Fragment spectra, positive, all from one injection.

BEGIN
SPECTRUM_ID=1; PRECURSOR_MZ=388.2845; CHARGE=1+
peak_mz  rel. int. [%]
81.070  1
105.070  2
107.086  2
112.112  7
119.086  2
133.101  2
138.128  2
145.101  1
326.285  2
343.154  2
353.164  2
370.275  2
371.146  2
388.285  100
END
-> Low-mass fragments fit 145.101 C11H13+, 138.128 C9H16N+, 133.101 C10H13+, 119.086 C9H11+, 112.112 C7H14N+, 107.086 C8H11+, 105.070 C8H9+, 81.070 C6H9+. No formula scored well. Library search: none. Retention 5.4 min.

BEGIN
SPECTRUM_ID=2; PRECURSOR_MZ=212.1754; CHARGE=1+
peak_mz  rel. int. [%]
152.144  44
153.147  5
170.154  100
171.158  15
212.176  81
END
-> Low-mass fragments fit 152.144 C10H18N+. No formula scored well. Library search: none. Retention 5.5 min.

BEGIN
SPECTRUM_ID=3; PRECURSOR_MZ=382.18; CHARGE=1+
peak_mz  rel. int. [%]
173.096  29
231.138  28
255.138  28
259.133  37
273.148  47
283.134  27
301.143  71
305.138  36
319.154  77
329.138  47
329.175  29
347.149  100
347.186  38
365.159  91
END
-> Reads as calcium adduct ion (CaC16H35O5Cl+). Retention 5.8 min.

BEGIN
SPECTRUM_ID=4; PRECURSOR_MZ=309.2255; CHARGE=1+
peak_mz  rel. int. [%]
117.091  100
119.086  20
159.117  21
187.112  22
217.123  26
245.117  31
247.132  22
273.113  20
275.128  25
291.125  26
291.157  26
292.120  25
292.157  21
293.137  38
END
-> Low-mass fragments fit 119.086 C9H11+, 117.091 C6H13O2+. No formula scored well. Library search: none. Retention 5.5 min.

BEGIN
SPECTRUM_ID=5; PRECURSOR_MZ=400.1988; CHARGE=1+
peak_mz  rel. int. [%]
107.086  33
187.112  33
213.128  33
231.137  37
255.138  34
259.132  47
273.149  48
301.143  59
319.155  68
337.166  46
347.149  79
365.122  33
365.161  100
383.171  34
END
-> Low-mass fragments fit 107.086 C8H11+. No formula scored well. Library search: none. Retention 5.4 min.

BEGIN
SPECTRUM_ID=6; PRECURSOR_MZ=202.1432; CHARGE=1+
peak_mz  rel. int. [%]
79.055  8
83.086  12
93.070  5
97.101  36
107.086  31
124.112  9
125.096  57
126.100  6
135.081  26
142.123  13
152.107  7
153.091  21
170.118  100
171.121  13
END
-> Low-mass fragments fit 142.123 C8H16NO+, 125.096 C8H13O+, 124.112 C8H14N+, 97.101 C7H13+, 83.086 C6H11+. No formula scored well. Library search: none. Retention 5.6 min.

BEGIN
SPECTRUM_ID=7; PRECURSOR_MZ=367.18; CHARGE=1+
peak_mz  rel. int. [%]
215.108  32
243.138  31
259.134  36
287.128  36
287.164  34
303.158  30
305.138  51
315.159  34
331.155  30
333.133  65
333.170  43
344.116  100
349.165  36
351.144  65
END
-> Likely metal adduct ion. Retention 5.6 min.

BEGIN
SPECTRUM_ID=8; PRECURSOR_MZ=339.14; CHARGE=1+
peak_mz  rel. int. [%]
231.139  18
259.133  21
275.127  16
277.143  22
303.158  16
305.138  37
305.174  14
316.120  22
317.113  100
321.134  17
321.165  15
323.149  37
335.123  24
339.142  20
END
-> No formula scored well. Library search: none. Retention 5.7 min.

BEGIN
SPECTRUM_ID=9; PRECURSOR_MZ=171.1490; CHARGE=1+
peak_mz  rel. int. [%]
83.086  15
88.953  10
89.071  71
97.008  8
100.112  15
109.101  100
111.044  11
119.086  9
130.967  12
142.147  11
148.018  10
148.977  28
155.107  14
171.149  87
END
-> Low-mass fragments fit 109.101 C8H13+, 100.112 C6H14N+, 89.071 C3H9N2O+, 83.086 C6H11+. No formula scored well. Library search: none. Retention 5.7 min.

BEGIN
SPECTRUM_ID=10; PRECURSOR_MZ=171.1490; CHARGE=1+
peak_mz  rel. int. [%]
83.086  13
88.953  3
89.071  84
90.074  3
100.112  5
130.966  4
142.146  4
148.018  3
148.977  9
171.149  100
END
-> Low-mass fragments fit 100.112 C6H14N+, 89.071 C3H9N2O+, 83.086 C6H11+. No formula scored well. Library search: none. Retention 5.3 min.

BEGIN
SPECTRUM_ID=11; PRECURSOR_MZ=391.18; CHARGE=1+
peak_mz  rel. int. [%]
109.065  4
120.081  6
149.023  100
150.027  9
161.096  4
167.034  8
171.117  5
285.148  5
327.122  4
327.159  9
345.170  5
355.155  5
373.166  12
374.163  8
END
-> Low-mass fragments fit 171.117 C13H15+, 120.081 C8H10N+. No formula scored well. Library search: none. Retention 5.6 min.

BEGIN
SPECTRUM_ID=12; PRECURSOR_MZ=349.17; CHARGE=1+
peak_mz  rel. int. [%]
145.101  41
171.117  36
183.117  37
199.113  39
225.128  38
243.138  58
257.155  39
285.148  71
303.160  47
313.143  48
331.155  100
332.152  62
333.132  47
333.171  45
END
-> Reads as calcium adduct ion (CaC15H32NO3Cl+). Retention 5.6 min.

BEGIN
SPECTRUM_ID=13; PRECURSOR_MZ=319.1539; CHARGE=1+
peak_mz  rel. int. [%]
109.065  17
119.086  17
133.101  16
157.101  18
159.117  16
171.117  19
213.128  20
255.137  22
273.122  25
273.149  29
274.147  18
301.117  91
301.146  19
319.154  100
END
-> Low-mass fragments fit 171.117 C13H15+, 159.117 C12H15+, 157.101 C12H13+, 133.101 C10H13+, 119.086 C9H11+, 109.065 C7H9O+. No formula scored well. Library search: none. Retention 5.3 min.

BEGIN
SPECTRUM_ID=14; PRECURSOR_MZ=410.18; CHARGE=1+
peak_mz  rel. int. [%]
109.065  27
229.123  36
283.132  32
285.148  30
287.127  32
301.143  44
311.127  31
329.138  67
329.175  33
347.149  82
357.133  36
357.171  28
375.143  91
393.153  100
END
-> Low-mass fragments fit 109.065 C7H9O+. No formula scored well. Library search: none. Retention 5.3 min.

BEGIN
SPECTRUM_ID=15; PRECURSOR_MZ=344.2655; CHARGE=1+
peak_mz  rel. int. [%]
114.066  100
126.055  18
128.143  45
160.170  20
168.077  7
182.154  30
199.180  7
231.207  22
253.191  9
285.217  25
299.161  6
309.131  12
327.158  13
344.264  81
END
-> Low-mass fragments fit 128.143 C8H18N+, 126.055 C6H8NO2+. No formula scored well. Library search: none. Retention 5.4 min.

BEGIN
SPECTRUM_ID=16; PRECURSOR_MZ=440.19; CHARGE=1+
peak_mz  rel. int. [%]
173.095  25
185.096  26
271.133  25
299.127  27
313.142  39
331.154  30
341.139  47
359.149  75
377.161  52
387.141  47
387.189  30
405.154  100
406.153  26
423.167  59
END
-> No formula scored well. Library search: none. Retention 5.2 min.

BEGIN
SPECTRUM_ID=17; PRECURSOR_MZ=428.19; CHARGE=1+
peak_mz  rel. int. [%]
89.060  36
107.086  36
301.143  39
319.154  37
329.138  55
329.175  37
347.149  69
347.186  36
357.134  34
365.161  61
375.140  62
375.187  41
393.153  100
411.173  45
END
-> Low-mass fragments fit 107.086 C8H11+, 89.060 C4H9O2+. Possible markers: 89.060 (polyethylene glycol unit). No formula scored well. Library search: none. Retention 5.7 min.

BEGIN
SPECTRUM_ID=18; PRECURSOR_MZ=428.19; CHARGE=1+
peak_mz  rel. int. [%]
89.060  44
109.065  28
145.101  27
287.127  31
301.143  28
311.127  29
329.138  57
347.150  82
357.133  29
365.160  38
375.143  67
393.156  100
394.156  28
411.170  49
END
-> Low-mass fragments fit 145.101 C11H13+, 109.065 C7H9O+, 89.060 C4H9O2+. Possible markers: 89.060 (polyethylene glycol unit). No formula scored well. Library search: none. Retention 5.2 min.

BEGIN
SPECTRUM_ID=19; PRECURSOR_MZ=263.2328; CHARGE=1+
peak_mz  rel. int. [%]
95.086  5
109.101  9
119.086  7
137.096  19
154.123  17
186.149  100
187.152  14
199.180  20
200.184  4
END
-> No formula scored well. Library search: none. Retention 5.8 min.

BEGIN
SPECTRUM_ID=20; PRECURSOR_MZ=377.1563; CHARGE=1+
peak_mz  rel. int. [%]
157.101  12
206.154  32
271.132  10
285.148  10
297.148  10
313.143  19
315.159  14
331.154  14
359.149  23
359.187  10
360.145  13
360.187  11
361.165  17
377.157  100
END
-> Low-mass fragments fit 157.101 C12H13+. No formula scored well. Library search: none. Retention 5.7 min.

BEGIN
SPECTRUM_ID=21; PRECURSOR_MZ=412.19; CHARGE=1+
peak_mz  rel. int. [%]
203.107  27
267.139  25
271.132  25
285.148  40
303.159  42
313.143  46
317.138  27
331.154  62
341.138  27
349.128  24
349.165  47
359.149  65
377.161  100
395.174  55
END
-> No formula scored well. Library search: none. Retention 5.5 min.

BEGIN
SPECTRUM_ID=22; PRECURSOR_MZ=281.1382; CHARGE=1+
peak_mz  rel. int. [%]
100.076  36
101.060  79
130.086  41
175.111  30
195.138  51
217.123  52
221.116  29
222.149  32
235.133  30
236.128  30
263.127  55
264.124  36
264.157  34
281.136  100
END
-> Low-mass fragments fit 100.076 C5H10NO+. No formula scored well. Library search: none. Retention 5.3 min.

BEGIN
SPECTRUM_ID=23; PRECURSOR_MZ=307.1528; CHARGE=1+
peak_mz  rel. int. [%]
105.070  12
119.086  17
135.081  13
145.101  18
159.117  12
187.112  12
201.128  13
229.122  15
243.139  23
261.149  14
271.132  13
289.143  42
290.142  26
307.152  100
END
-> Low-mass fragments fit 159.117 C12H15+, 145.101 C11H13+, 135.081 C9H11O+, 119.086 C9H11+, 105.070 C8H9+. No formula scored well. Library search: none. Retention 5.8 min.

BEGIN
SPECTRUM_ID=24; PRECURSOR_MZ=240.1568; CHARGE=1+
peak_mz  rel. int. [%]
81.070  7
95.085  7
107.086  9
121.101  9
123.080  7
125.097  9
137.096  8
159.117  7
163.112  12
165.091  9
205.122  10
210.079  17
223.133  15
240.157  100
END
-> No formula scored well. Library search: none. Retention 5.7 min.

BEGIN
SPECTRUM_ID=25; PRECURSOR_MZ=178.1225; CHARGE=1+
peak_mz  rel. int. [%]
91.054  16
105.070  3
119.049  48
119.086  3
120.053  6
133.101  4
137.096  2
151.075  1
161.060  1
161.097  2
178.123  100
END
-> Low-mass fragments fit 133.101 C10H13+, 119.086 C9H11+, 105.070 C8H9+, 91.054 C7H7+. Possible markers: 91.054 (benzyl or tropylium). No formula scored well. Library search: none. Retention 5.2 min.

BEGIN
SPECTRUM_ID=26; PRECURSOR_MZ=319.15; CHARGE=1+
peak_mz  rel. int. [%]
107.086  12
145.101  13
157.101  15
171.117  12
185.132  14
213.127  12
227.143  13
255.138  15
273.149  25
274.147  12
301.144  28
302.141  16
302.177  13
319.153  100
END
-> Low-mass fragments fit 157.101 C12H13+, 145.101 C11H13+, 107.086 C8H11+. No formula scored well. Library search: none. Retention 5.7 min.

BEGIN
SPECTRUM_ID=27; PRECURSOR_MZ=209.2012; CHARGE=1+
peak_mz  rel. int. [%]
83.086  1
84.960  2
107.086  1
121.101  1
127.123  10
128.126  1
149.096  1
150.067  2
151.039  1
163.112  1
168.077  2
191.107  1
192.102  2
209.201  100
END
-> Low-mass fragments fit 127.123 C7H15N2+, 121.101 C9H13+, 107.086 C8H11+, 83.086 C6H11+. No formula scored well. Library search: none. Retention 5.5 min.

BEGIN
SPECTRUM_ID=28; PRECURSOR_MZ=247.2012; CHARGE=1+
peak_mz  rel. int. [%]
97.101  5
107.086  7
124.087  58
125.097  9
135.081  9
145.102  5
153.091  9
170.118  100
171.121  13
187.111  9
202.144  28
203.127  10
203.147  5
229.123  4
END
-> No formula scored well. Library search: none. Retention 5.6 min.

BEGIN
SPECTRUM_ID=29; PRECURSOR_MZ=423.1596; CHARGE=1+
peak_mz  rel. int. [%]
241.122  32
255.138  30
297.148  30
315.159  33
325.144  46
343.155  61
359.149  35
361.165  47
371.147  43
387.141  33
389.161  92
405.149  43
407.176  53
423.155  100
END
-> No formula scored well. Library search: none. Retention 5.3 min.

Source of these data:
Source given for the study: environmental samples
MS platform: Q Exactive
Preparation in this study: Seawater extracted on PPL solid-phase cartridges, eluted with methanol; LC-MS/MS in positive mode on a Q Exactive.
Method: positive mode
Material: seawater dissolved organic matter
Extract: PPL solid-phase extraction
Project: Marine DOM Hawaii K-Bay Survey
Keywords: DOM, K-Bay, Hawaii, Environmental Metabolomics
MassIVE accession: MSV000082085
